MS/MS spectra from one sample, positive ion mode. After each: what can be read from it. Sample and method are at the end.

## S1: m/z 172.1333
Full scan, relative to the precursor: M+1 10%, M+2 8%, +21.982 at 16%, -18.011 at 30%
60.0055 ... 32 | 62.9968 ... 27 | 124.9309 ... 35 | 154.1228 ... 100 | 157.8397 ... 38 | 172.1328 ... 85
Losses from the precursor: H2O to 154.1228. The ion is C9H18NO2+. Elutes at 212 s.

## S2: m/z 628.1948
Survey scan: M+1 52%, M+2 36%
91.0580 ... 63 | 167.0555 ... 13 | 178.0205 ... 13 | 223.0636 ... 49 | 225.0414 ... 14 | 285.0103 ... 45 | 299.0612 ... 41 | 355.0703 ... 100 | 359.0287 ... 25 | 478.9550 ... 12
Reads as siloxane background ion. Elutes at 213 s.

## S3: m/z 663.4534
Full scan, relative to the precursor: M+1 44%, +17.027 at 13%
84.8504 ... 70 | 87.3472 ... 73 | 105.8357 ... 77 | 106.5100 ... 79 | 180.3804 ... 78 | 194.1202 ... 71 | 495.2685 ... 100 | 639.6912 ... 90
The ion is C42H64O4P+. This scan alone may not settle the call. Some main peaks are unassigned, so the spectrum may be mixed. Elutes at 213 s.

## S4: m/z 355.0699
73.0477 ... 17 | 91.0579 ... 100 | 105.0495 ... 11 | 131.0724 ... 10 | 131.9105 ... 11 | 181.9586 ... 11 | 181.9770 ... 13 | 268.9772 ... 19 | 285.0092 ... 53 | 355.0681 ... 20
Reads as siloxane background ion. Elutes at 214 s.

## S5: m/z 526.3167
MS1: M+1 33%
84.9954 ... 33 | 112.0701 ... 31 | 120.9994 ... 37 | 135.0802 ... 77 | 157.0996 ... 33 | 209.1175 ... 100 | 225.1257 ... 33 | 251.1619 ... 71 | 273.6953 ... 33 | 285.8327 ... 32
The ion is C31H44NO6+. This scan alone may not settle the call. Elutes at 215 s.

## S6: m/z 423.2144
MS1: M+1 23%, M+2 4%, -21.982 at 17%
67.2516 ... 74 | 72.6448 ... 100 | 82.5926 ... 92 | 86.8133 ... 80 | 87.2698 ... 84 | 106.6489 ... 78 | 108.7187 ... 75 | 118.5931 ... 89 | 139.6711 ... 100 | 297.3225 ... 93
The ion is C24H32NaO5+. This ion alone may not settle the call. Some main peaks are unassigned, so the spectrum may be mixed. Elutes at 216 s.

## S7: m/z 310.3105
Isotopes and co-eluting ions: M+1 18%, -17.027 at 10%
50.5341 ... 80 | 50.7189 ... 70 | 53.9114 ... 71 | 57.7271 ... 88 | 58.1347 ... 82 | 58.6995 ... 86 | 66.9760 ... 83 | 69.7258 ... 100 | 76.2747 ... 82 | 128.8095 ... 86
The ion is C20H40NO+. This scan alone may not settle the call. Some main peaks are unassigned, so the spectrum may be mixed. Elutes at 216 s.

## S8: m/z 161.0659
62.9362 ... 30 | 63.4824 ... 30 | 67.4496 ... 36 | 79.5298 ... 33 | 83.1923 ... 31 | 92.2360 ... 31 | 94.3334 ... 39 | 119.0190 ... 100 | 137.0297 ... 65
Likely magnesium adduct ion: MgC5H13O4+. This scan alone may not settle the call. The spectrum may be mixed. Elutes at 216 s.

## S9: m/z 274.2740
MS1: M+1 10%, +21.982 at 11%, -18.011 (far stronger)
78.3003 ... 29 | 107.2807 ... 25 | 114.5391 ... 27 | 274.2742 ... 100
Tentative composition C16H36NO2+. This scan alone may not settle the call. Elutes at 216 s.

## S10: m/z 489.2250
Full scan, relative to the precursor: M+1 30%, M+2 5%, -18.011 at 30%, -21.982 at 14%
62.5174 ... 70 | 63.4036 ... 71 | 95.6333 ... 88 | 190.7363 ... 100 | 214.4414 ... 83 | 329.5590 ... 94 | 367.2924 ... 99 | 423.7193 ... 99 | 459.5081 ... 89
The ion is C28H34NaO6+. This ion alone may not settle the call. Some main peaks are unassigned, so the spectrum may be mixed. Elutes at 217 s.

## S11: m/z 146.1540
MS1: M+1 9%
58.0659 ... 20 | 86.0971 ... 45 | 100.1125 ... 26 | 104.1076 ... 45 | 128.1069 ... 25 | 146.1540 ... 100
Losses from the precursor: C3H6 to 104.1076, C2H6O to 100.1125. Assigned ions: 104.1076 C5H14NO+, 100.1125 C6H14N+, 86.0971 C5H12N+. Likely formula C8H19NO ([M+H]+, ion C8H20NO+). Elutes at 217 s.

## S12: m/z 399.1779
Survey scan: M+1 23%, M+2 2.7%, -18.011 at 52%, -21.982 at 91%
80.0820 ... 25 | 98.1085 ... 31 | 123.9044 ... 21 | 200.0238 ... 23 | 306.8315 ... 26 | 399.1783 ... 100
The ion is C21H28NaO6+. This ion alone may not settle the call. Elutes at 218 s.

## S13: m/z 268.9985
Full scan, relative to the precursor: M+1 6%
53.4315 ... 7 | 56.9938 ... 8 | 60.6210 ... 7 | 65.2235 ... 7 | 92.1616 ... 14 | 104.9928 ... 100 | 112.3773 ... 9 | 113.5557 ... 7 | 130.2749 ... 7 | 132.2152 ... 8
Likely salt cluster ion: C6H9O6Na4+. This scan alone may not settle the call. Elutes at 220 s.

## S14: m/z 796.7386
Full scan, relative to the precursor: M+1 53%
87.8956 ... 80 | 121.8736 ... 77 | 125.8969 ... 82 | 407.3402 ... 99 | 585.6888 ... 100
Tentative composition C49H98NO6+. Some main peaks are unassigned, so the spectrum may be mixed. Elutes at 220 s.

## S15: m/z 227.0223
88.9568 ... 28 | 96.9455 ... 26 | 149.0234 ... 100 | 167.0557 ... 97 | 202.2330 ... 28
Reads as siloxane background ion. This scan alone may not settle the call. The spectrum may be mixed. Elutes at 220 s.

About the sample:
Organism or sample type: Homo sapiens
Mass spectrometer: Thermo Scientific Q Exactive Orbitrap
Sample: treatment: intracerebroventricular transplantation of allogeneic neural stem cells; clinical group: secondary progressive multiple sclerosis; method: lipidomics positive mode; material: cerebrospinal fluid; time: 1 month after transplantation; time group: FU1
Dataset: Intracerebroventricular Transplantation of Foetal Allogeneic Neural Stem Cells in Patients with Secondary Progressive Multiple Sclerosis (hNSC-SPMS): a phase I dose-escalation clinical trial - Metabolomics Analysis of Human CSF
